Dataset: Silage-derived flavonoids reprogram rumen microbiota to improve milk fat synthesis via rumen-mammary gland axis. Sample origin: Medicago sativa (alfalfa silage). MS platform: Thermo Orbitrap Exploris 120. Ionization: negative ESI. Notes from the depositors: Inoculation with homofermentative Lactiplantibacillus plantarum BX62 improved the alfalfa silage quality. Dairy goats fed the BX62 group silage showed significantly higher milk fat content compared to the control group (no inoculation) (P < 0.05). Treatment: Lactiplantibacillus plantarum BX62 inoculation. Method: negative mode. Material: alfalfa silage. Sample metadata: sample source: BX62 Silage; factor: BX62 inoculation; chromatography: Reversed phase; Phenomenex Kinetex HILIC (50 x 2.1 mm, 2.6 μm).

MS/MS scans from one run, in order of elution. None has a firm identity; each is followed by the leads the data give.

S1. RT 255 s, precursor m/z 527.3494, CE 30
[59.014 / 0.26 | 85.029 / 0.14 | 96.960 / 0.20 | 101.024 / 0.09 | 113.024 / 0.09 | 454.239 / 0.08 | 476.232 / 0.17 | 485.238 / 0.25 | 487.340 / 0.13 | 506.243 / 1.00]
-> Small ions: 113.024 C5H5O3-, 101.024 C4H5O3-, 85.029 C4H5O2-, 59.014 C2H3O2-.

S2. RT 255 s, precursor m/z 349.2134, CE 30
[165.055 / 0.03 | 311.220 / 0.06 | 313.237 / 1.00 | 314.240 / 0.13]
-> C18H34ClO4-; most likely C18H34O4 as [M+Cl]-. No structure assigned. (p = 0.87).
Assigned peaks: 313.237 = C18H33O4- loss of HCl

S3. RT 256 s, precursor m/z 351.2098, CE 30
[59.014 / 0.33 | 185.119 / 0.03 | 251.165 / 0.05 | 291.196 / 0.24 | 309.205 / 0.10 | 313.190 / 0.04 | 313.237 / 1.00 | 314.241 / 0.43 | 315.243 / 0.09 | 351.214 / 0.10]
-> Ion formula probably C18H34ClO4-. What was isolated is the M+2 isotope of that ion. (p = 0.67)

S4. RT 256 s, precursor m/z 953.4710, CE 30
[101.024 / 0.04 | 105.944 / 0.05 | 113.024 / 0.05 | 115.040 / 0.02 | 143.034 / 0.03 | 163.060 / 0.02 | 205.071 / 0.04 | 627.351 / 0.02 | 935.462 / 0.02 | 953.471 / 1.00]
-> Tentatively CC1OC(OC2C(OC3C(OC4CCC5(C)C(CCC6(C)C5CC=C5C7CC(C)(C(=O)O)CC(=O)C7(C)CCC56C)C4(C)C)OC(C(=O)O)C(O)C3O)OC(CO)C(O)C2O)C(O)C(O)C1O or a related isomer (C48H74O19, [M-H]-). (p = 0.52).
Assigned peaks: 953.471 = C48H73O19- precursor; 935.462 = C48H71O18- loss of H2O; 627.351 = C36H51O9-; 205.071 = C8H13O6-; 163.060 = C6H11O5-; 143.034 = C6H7O4-; 115.040 = C5H7O3-; 113.024 = C5H5O3-; 101.024 = C4H5O3-
Ranked candidates for C48H74O19 [M-H]-: CC1OC(OC2C(OC3C(OC4CCC5(C)C(CCC6(C)C5CC=C5C7CC8(C)CC(OC8=O)C7(C)CCC56C)C4(C)CO)OC(C(=O)O)C(O)C3O)OC(CO)C(O)C2O)C(O)C(O)C1O 0.21; Dumortierinoside A, CC1OC(OC2C(OC3C(OC4CCC5(C)C(CCC6(C)C5CC=C5C7CC(C)(C)CC(O)C78CC(OC8=O)C56C)C4(C)C)OC(C(=O)O)C(O)C3O)OC(CO)C(O)C2O)C(O)C(O)C1O 0.09; CC1OC(OC2C(OC3C(OC4CCC5(C)C(CCC6(C)C5CC=C5C7CC(C)(C(=O)O)CC(=O)C7(C)CCC56C)C4(C)C)OC(C(=O)O)C(O)C3O)OC(CO)C(O)C2O)C(O)C(O)C1O 0.04; none of these 0.66

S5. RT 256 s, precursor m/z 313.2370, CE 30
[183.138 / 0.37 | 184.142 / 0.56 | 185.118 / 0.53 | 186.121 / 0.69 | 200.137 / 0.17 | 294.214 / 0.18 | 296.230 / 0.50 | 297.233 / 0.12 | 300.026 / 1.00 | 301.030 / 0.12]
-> The ion is C18H33O4-. Much of the strong signal is not assigned to this ion.

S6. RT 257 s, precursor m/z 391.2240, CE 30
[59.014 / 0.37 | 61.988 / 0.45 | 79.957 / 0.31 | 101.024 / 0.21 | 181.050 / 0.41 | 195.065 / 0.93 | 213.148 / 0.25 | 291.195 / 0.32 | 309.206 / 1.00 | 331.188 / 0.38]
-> Ion formula probably C20H36ClO5-. This ion alone may not settle the call.

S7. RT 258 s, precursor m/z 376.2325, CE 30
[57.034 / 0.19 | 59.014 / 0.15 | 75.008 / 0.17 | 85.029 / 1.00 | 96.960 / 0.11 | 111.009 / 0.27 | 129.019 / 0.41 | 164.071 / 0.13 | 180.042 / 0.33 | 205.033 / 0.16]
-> Small ions: 129.019 C5H5O4-, 111.009 C5H3O3-, 85.029 C4H5O2-, 75.008 C2H3O3-, 59.014 C2H3O2-, 57.034 C3H5O-.

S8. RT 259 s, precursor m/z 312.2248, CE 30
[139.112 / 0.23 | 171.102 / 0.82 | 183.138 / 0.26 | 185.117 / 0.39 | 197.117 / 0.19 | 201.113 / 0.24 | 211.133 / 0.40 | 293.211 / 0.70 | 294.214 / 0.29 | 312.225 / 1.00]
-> C18H31O4-; most likely C18H32O4 as [M-H]-. No structure assigned. What was isolated is the M+1 isotope of that ion. (p = 0.92)
